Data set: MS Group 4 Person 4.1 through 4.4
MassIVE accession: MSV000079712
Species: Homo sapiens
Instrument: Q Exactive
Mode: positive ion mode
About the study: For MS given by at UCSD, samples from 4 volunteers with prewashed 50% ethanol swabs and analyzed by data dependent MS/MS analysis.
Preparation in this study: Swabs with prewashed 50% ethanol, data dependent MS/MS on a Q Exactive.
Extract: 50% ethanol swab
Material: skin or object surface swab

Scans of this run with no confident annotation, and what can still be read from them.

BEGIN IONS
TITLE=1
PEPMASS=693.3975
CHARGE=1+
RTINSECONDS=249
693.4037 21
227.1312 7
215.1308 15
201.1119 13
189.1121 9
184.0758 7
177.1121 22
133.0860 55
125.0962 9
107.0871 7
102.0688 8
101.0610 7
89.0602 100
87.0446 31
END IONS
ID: Fragments with one fitting formula: 89.0602 C4H9O2+, 87.0446 C4H7O2+.

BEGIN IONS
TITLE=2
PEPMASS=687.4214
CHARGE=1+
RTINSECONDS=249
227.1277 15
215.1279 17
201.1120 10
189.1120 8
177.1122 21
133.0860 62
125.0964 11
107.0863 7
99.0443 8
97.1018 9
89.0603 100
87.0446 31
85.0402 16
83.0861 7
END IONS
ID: Fragments with one fitting formula: 107.0863 C8H11+, 97.1018 C7H13+, 89.0603 C4H9O2+, 87.0446 C4H7O2+, 85.0402 C3H5N2O+, 83.0861 C6H11+.

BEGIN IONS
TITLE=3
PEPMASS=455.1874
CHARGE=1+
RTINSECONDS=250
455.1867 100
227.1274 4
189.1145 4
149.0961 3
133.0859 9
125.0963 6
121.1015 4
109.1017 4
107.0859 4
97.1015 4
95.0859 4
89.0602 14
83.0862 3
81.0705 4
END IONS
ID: Fragments with one fitting formula: 121.1015 C9H13+, 109.1017 C8H13+, 107.0859 C8H11+, 97.1015 C7H13+, 95.0859 C7H11+, 89.0602 C4H9O2+, 83.0862 C6H11+, 81.0705 C6H9+.
